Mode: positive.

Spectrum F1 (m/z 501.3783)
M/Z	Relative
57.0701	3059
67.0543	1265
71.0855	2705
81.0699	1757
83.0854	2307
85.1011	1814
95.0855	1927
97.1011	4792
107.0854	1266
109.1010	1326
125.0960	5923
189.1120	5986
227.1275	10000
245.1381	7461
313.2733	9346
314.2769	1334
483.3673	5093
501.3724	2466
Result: Tentative composition C28H53O7+. Observed at 8.5 min.
Fragment ions: 57.0701 C4H9+; 67.0543 C5H7+; 71.0855 C5H11+; 81.0699 C6H9+; 83.0854 C6H11+; 85.1011 C6H13+; 95.0855 C7H11+; 97.1011 C7H13+; 107.0854 C8H11+; 109.1010 C8H13+; 125.0960 C8H13O+; 189.1120 C9H17O4+; 227.1275 C12H19O4+; 245.1381 C12H21O5+; 313.2733 C19H37O3+; 483.3673 C28H51O6+ (H2O lost); 501.3724 C28H53O7+ (precursor)

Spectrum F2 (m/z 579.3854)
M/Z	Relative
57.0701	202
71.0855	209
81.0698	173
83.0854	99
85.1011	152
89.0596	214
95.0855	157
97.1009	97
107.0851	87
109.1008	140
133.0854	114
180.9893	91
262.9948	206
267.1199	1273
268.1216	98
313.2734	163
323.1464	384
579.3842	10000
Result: Tentative composition C31H56NaO8+. Observed at 8.5 min.
Fragment ions: 57.0701 C4H9+; 71.0855 C5H11+; 81.0698 C6H9+; 83.0854 C6H11+; 85.1011 C6H13+; 95.0855 C7H11+; 97.1009 C7H13+; 107.0851 C8H11+; 109.1008 C8H13+; 267.1199 C12H20NaO5+; 313.2734 C19H37O3+; 323.1464 C15H24NaO6+; 579.3842 C31H56NaO8+ (precursor)

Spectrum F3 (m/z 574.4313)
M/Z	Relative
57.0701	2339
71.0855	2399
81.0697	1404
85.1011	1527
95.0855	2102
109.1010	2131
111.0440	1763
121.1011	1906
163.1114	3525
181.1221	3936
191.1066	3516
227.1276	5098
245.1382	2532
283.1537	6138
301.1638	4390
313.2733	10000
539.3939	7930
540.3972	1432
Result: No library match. Candidate ion formulas, none certain: C31H60NO8+, score 0.77. Under C31H60NO8+: fragment formulas: 539.3939 C31H55O7+, 313.2733 C19H37O3+, 301.1638 C15H25O6+, 283.1537 C15H23O5+, 245.1382 C12H21O5+, 227.1276 C12H19O4+, 191.1066 C12H15O2+, 181.1221 C11H17O2+, 163.1114 C11H15O+, 121.1011 C9H13+, 111.0440 C6H7O2+, 109.1010 C8H13+, 95.0855 C7H11+, 85.1011 C6H13+, 81.0697 C6H9+, 71.0855 C5H11+, 57.0701 C4H9+. Losses from the precursor: H2O + NH3 to 539.3939. Observed at 8.6 min.

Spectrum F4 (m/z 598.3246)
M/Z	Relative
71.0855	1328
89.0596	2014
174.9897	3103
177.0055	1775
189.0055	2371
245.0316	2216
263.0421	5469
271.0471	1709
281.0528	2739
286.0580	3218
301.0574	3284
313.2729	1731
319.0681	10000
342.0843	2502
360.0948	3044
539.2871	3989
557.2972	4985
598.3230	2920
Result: Tentative composition C27H52NO11S+. The call may need more than this one scan. Estimated probability 0.57. Observed at 8.6 min.
Fragment ions: 71.0855 C5H11+; 89.0596 C4H9O2+; 174.9897 C2H7O7S+; 281.0528 C12H11NO7+•; 286.0580 C8H16NO8S+; 313.2729 C19H37O3+; 342.0843 C11H20NO9S+; 360.0948 C11H22NO10S+; 539.2871 C25H47O10S+ (C2H5NO lost); 557.2972 C25H49O11S+ (C2H3N lost); 598.3230 C27H52NO11S+ (precursor)

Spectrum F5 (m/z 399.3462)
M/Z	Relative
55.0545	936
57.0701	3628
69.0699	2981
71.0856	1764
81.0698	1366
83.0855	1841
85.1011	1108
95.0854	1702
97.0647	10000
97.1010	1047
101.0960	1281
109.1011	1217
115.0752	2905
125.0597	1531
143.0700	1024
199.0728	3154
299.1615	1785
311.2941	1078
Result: Ion C24H47O4+, likely [M+H]+ of C24H46O4; structure open. Estimated probability 0.84. Observed at 8.6 min.
Fragment ions: 55.0545 C4H7+; 57.0701 C4H9+; 69.0699 C5H9+; 71.0856 C5H11+; 81.0698 C6H9+; 83.0855 C6H11+; 85.1011 C6H13+; 95.0854 C7H11+; 97.0647 C6H9O+; 97.1010 C7H13+; 101.0960 C6H13O+; 109.1011 C8H13+; 115.0752 C6H11O2+; 125.0597 C7H9O2+; 143.0700 C7H11O3+; 311.2941 C20H39O2+ (C4H8O2 lost)

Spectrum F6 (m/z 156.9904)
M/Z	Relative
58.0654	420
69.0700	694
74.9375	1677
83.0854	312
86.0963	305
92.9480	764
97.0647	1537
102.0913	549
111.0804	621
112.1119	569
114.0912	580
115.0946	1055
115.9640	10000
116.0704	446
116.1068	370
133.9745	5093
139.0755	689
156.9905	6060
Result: Reads as inorganic or metal-containing ion. A better scan would help confirm this. Estimated probability 0.78. Observed at 8.6 min.

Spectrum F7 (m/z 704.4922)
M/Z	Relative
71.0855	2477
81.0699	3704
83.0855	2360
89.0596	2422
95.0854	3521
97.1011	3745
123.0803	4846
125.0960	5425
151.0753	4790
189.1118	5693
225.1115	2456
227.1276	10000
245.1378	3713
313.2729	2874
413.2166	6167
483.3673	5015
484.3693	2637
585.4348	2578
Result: Tentative composition C37H70NO11+. Observed at 8.6 min.
Fragment ions: 71.0855 C5H11+; 81.0699 C6H9+; 83.0855 C6H11+; 95.0854 C7H11+; 97.1011 C7H13+; 123.0803 C8H11O+; 125.0960 C8H13O+; 151.0753 C9H11O2+; 189.1118 C9H17O4+; 225.1115 C12H17O4+; 227.1276 C12H19O4+; 245.1378 C12H21O5+; 313.2729 C19H37O3+; 483.3673 C28H51O6+; 585.4348 C33H61O8+

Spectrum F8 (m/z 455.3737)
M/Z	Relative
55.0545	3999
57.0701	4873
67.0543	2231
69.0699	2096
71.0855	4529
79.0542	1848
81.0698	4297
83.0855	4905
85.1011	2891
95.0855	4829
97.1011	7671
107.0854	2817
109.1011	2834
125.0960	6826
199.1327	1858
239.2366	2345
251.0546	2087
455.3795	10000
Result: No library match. Candidate ion formulas, none certain: C27H51O5+, score 0.63. The first would be C27H50O5 as [M+H]+. Under C27H51O5+: fragments: 239.2366 C16H31O+, 199.1327 C11H19O3+, 125.0960 C8H13O+, 109.1011 C8H13+, 107.0854 C8H11+, 97.1011 C7H13+, 95.0855 C7H11+, 85.1011 C6H13+, 83.0855 C6H11+, 81.0698 C6H9+, 79.0542 C6H7+, 71.0855 C5H11+, 69.0699 C5H9+, 67.0543 C5H7+, 57.0701 C4H9+, 55.0545 C4H7+. Observed at 8.6 min.

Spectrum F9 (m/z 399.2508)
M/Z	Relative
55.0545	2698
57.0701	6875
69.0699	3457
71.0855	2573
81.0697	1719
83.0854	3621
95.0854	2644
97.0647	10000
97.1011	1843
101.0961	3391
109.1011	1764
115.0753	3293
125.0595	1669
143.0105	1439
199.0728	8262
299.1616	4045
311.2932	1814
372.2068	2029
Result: Tentatively Tri(butoxyethyl)phosphate, CCCCOCCOP(=O)(OCCOCCCC)OCCOCCCC (C18H39O7P, [M+H]+). A better scan would help confirm this. Estimated probability 0.63. Observed at 8.6 min.
Candidates for C18H39O7P [M+H]+, with the chance of each: 0.63 Tri(butoxyethyl)phosphate, CCCCOCCOP(=O)(OCCOCCCC)OCCOCCCC; 0.03 tris[2-(2-methylpropoxy)ethyl] phosphate, CC(C)COCCOP(=O)(OCCOCC(C)C)OCCOCC(C)C; 0.03 tris(2-butan-2-yloxyethyl) phosphate, CCC(C)OCCOP(=O)(OCCOC(C)CC)OCCOC(C)CC; 0.31 other
Fragment ions: 55.0545 C4H7+; 57.0701 C4H9+; 69.0699 C5H9+; 71.0855 C5H11+; 81.0697 C6H9+; 83.0854 C6H11+; 95.0854 C7H11+; 97.0647 C6H9O+; 97.1011 C7H13+; 101.0961 C6H13O+; 109.1011 C8H13+; 115.0753 C6H11O2+; 125.0595 C7H9O2+; 143.0105 C2H8O5P+; 199.0728 C6H16O5P+; 299.1616 C12H28O6P+

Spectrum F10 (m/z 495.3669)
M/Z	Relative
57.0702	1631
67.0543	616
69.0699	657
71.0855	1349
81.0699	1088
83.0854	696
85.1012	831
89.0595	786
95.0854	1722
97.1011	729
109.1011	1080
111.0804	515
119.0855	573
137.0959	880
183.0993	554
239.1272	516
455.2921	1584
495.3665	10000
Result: Tentative composition C27H52NaO6+. Another ion of the same compound would help confirm this. Estimated probability 0.63. Observed at 8.6 min.
Fragment ions: 57.0702 C4H9+; 67.0543 C5H7+; 69.0699 C5H9+; 71.0855 C5H11+; 81.0699 C6H9+; 83.0854 C6H11+; 85.1012 C6H13+; 95.0854 C7H11+; 97.1011 C7H13+; 109.1011 C8H13+; 111.0804 C7H11O+; 119.0855 C9H11+; 137.0959 C9H13O+; 183.0993 C8H16NaO3+; 239.1272 C13H19O4+; 495.3665 C27H52NaO6+ (precursor)

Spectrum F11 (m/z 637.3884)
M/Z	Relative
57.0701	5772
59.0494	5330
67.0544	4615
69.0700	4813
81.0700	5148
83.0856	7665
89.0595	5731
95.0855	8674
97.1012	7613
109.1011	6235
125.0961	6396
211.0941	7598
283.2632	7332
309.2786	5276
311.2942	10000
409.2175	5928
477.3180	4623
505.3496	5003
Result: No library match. No formula scored well. Low-mass fragments fit 125.0961 C8H13O+, 109.1011 C8H13+, 97.1012 C7H13+, 95.0855 C7H11+, 89.0595 C4H9O2+, 83.0856 C6H11+, 81.0700 C6H9+, 69.0700 C5H9+, 67.0544 C5H7+, 59.0494 C3H7O+, 57.0701 C4H9+. Often a marker: 89.0595 (polyethylene glycol unit); isomers are possible. Observed at 8.6 min.

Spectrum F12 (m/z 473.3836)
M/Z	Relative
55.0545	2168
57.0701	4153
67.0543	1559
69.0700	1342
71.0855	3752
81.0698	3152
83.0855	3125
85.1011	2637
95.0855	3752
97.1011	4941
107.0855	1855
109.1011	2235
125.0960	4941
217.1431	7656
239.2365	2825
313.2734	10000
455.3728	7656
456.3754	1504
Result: Tentative composition C27H53O6+. Observed at 8.6 min.
Fragment ions: 55.0545 C4H7+; 57.0701 C4H9+; 67.0543 C5H7+; 69.0700 C5H9+; 71.0855 C5H11+; 81.0698 C6H9+; 83.0855 C6H11+; 85.1011 C6H13+; 95.0855 C7H11+; 97.1011 C7H13+; 107.0855 C8H11+; 109.1011 C8H13+; 125.0960 C8H13O+; 217.1431 C11H21O4+; 239.2365 C16H31O+; 313.2734 C19H37O3+; 455.3728 C27H51O5+ (H2O lost)

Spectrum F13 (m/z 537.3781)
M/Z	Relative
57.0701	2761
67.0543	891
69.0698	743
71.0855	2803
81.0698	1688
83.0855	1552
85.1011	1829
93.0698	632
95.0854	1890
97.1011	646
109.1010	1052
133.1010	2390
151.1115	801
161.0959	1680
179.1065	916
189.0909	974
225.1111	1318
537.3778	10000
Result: Tentative composition C29H54NaO7+. Observed at 8.6 min.
Fragment ions: 57.0701 C4H9+; 67.0543 C5H7+; 69.0698 C5H9+; 71.0855 C5H11+; 81.0698 C6H9+; 83.0855 C6H11+; 85.1011 C6H13+; 93.0698 C7H9+; 95.0854 C7H11+; 97.1011 C7H13+; 109.1010 C8H13+; 133.1010 C10H13+; 151.1115 C10H15O+; 161.0959 C11H13O+; 179.1065 C11H15O2+; 189.0909 C12H13O2+; 225.1111 C12H17O4+; 537.3778 C29H54NaO7+ (precursor)

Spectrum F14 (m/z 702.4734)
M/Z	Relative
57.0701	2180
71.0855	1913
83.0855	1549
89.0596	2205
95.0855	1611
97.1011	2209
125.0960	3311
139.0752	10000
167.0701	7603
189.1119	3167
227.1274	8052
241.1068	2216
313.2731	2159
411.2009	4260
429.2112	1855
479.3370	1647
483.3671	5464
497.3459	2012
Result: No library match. Candidate ion formulas, none certain: C36H68N3O8S+, score 0.12. Low-mass fragments fit 139.0752 C8H11O2+, 125.0960 C8H13O+, 97.1011 C7H13+, 95.0855 C7H11+, 89.0596 C4H9O2+, 83.0855 C6H11+, 71.0855 C5H11+, 57.0701 C4H9+. Often a marker: 89.0596 (polyethylene glycol unit); isomers are possible. Observed at 8.6 min.

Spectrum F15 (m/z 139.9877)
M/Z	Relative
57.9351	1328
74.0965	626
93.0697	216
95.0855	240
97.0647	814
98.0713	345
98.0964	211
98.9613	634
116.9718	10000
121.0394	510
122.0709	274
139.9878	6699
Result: Reads as nickel adduct ion (NiC4H6N2+). Estimated probability 0.60. Observed at 8.7 min.

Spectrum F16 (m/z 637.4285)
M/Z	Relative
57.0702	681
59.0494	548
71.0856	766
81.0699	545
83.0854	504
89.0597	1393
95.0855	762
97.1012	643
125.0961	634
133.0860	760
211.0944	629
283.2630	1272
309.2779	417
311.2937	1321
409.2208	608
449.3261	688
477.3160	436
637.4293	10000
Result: Ion C34H62NaO9+, likely [M+Na]+ of C34H62O9; structure open. A better scan would help confirm this. Estimated probability 0.87. Observed at 8.7 min.
Fragment ions: 57.0702 C4H9+; 59.0494 C3H7O+; 71.0856 C5H11+; 81.0699 C6H9+; 83.0854 C6H11+; 95.0855 C7H11+; 97.1012 C7H13+; 125.0961 C8H13O+; 211.0944 C9H16NaO4+; 283.2630 C18H35O2+; 309.2779 C20H37O2+; 311.2937 C20H39O2+; 449.3261 C27H45O5+; 637.4293 C34H62NaO9+ (precursor)

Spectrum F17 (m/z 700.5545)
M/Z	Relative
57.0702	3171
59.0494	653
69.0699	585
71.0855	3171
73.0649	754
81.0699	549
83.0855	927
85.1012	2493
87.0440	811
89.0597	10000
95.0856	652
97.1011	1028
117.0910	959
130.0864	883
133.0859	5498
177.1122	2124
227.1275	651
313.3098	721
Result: Tentatively CCCCCCCCCCCCCCCCOCCOCCOCCOCCOCCOCCOCCOCCOCCOCCO or a related isomer (C36H74O11, [M+NH4]+). Class: Organooxygen compounds. Estimated probability 0.52. Observed at 8.7 min.
Candidates for C36H74O11 [M+NH4]+, with the chance of each: 0.40 CCCCCCCCCCCCCCCCOCCOCCOCCOCCOCCOCCOCCOCCOCCOCCO; 0.60 other
Fragment ions: 57.0702 C4H9+; 59.0494 C3H7O+; 69.0699 C5H9+; 71.0855 C5H11+; 73.0649 C4H9O+; 81.0699 C6H9+; 83.0855 C6H11+; 85.1012 C6H13+; 87.0440 C4H7O2+; 89.0597 C4H9O2+; 95.0856 C7H11+; 97.1011 C7H13+; 117.0910 C6H13O2+; 133.0859 C6H13O3+; 177.1122 C8H17O4+; 227.1275 C12H19O4+; 313.3098 C20H41O2+

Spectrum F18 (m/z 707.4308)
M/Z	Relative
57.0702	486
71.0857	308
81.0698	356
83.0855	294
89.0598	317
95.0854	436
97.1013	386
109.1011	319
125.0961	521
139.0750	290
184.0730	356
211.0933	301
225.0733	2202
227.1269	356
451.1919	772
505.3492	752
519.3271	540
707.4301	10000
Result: Tentative composition C37H64NaO11+. Observed at 8.7 min.
Fragment ions: 57.0702 C4H9+; 71.0857 C5H11+; 81.0698 C6H9+; 83.0855 C6H11+; 95.0854 C7H11+; 97.1013 C7H13+; 109.1011 C8H13+; 125.0961 C8H13O+; 139.0750 C8H11O2+; 184.0730 C9H12O4+•; 211.0933 C9H16NaO4+; 225.0733 C9H14NaO5+; 227.1269 C12H19O4+; 505.3492 C28H50NaO6+; 707.4301 C37H64NaO11+ (precursor)

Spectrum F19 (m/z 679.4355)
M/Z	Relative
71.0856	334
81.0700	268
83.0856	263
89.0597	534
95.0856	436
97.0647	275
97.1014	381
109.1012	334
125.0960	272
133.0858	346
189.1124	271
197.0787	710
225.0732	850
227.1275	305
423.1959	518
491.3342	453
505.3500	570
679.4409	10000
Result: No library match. No formula scored well. Low-mass fragments fit 133.0858 C6H13O3+, 125.0960 C8H13O+, 109.1012 C8H13+, 97.1014 C7H13+, 97.0647 C6H9O+, 95.0856 C7H11+, 89.0597 C4H9O2+, 83.0856 C6H11+, 81.0700 C6H9+, 71.0856 C5H11+. Often a marker: 133.0858 (polyethylene glycol unit), 89.0597 (polyethylene glycol unit); isomers are possible. Observed at 8.7 min.

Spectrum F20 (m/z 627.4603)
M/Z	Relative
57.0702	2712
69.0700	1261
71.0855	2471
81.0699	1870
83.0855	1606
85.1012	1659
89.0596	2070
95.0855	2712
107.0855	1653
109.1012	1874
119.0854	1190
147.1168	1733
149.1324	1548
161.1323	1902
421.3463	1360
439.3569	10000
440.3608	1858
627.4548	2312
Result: Ion C39H63O6+, likely [M+H]+ of C39H62O6; structure open. A better scan would help confirm this. Estimated probability 0.79. Observed at 8.7 min.
Candidates for C39H62O6 [M+H]+, with the chance of each: 0.06 C=C(C)C1CCC2(C(=O)OCC)CCC3(C)C(CCC4C5(C)CCC(OC(=O)CC(C)(C)CC(=O)O)C(C)(C)C5CCC43C)C12; 0.05 C=C(C)C1CCC2(C(=O)OCCC)CCC3(C)C(CCC4C5(C)CCC(OC(=O)CC(C)(C)C(=O)O)C(C)(C)C5CCC43C)C12; 0.03 CC1(C)CCC2(C(=O)O)CCC3(C)C(=CCC4C5(C)CCC(OC(=O)CCCCCCCC(=O)O)C(C)(C)C5CCC43C)C2C1 (in silico); 0.86 other
Fragment ions: 57.0702 C4H9+; 69.0700 C5H9+; 71.0855 C5H11+; 81.0699 C6H9+; 83.0855 C6H11+; 85.1012 C6H13+; 95.0855 C7H11+; 107.0855 C8H11+; 109.1012 C8H13+; 119.0854 C9H11+; 147.1168 C11H15+; 149.1324 C11H17+; 161.1323 C12H17+; 421.3463 C30H45O+; 439.3569 C30H47O2+; 627.4548 C39H63O6+ (precursor)

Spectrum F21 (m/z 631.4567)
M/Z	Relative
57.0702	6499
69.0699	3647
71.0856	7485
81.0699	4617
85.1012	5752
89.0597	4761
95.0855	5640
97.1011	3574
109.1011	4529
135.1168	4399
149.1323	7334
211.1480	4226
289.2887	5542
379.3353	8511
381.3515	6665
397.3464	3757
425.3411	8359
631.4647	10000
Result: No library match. No formula scored well. Low-mass fragments fit 149.1323 C11H17+, 135.1168 C10H15+, 109.1011 C8H13+, 97.1011 C7H13+, 95.0855 C7H11+, 89.0597 C4H9O2+, 85.1012 C6H13+, 81.0699 C6H9+, 71.0856 C5H11+, 69.0699 C5H9+, 57.0702 C4H9+. Often a marker: 89.0597 (polyethylene glycol unit); isomers are possible. Observed at 8.7 min.

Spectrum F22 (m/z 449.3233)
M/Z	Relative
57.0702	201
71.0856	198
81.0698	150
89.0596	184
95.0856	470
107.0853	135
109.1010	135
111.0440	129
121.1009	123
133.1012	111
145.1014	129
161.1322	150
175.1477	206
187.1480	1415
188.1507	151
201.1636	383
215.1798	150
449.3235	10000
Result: Ion C25H46NaO5+, likely [M+Na]+ of C25H46O5; structure open. A better scan would help confirm this. Estimated probability 0.72. Observed at 8.7 min.
Fragment ions: 57.0702 C4H9+; 71.0856 C5H11+; 81.0698 C6H9+; 95.0856 C7H11+; 107.0853 C8H11+; 109.1010 C8H13+; 111.0440 C6H7O2+; 121.1009 C9H13+; 133.1012 C10H13+; 145.1014 C11H13+; 161.1322 C12H17+; 175.1477 C13H19+; 187.1480 C14H19+; 201.1636 C15H21+; 215.1798 C16H23+; 449.3235 C25H46NaO5+ (precursor)

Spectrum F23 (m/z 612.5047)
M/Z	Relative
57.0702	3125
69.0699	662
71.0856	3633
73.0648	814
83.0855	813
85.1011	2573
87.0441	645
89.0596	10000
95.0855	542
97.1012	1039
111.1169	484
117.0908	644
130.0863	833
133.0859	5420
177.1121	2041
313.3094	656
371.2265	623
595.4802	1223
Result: Tentatively CCCCCCCCCCCCOCCOCCOCCOCCOCCOCCOCCOCCOCCCC or a related isomer (C32H66O9, [M+NH4]+). Class: Organooxygen compounds. Estimated probability 0.62. Observed at 8.7 min.
Candidates for C32H66O9 [M+NH4]+, with the chance of each: 0.62 CCCCCCCCCCCCOCCOCCOCCOCCOCCOCCOCCOCCOCCCC; 0.04 CCCCCCCCCCCCCCCCOCCOCCOCCOCCOCCOCCOCCOCCO; 0.34 other
Fragment ions: 57.0702 C4H9+; 69.0699 C5H9+; 71.0856 C5H11+; 73.0648 C4H9O+; 83.0855 C6H11+; 85.1011 C6H13+; 87.0441 C4H7O2+; 95.0855 C7H11+; 97.1012 C7H13+; 111.1169 C8H15+; 117.0908 C6H13O2+; 313.3094 C20H41O2+; 371.2265 C16H35O9+

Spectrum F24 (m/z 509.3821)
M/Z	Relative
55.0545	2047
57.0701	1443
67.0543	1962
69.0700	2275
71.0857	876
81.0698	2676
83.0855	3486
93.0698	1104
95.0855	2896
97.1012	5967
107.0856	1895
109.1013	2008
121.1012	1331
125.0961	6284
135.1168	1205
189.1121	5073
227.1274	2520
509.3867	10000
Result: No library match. Candidate ion formulas, none certain: C30H53O6+, score 0.51. The first would be C30H52O6 as [M+H]+. Under C30H53O6+: peaks explained: 227.1274 C12H19O4+, 189.1121 C9H17O4+, 135.1168 C10H15+, 125.0961 C8H13O+, 121.1012 C9H13+, 109.1013 C8H13+, 107.0856 C8H11+, 97.1012 C7H13+, 95.0855 C7H11+, 93.0698 C7H9+, 83.0855 C6H11+, 81.0698 C6H9+, 71.0857 C5H11+, 69.0700 C5H9+, 67.0543 C5H7+, 57.0701 C4H9+, 55.0545 C4H7+. Observed at 8.7 min.

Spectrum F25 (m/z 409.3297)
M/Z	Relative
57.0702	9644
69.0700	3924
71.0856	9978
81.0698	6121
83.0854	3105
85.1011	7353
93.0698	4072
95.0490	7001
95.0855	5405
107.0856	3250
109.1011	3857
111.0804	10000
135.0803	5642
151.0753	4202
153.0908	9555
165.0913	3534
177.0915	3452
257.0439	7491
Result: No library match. Candidate ion formulas, none certain: C25H45O4+, score 0.34. Low-mass fragments fit 165.0913 C10H13O2+, 153.0908 C9H13O2+, 151.0753 C9H11O2+, 135.0803 C9H11O+, 111.0804 C7H11O+, 109.1011 C8H13+, 107.0856 C8H11+, 95.0855 C7H11+, 95.0490 C6H7O+, 93.0698 C7H9+, 85.1011 C6H13+, 83.0854 C6H11+, 81.0698 C6H9+, 71.0856 C5H11+, 69.0700 C5H9+, 57.0702 C4H9+. Observed at 8.7 min.

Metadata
Source given for the study: built environment
MS platform: Q Exactive
Study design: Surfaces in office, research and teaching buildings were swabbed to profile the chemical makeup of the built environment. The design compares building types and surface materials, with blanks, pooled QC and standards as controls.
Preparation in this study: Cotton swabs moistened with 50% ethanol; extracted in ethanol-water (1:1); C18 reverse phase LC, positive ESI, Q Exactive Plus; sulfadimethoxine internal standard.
Surface location: floor_addIfOfficeOrLab
Method: C18 positive ESI Q Exactive Plus
Material: linoleum surface swab
Setting: office building
Extract: 50% ethanol
Title: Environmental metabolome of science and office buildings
Keywords: built environment
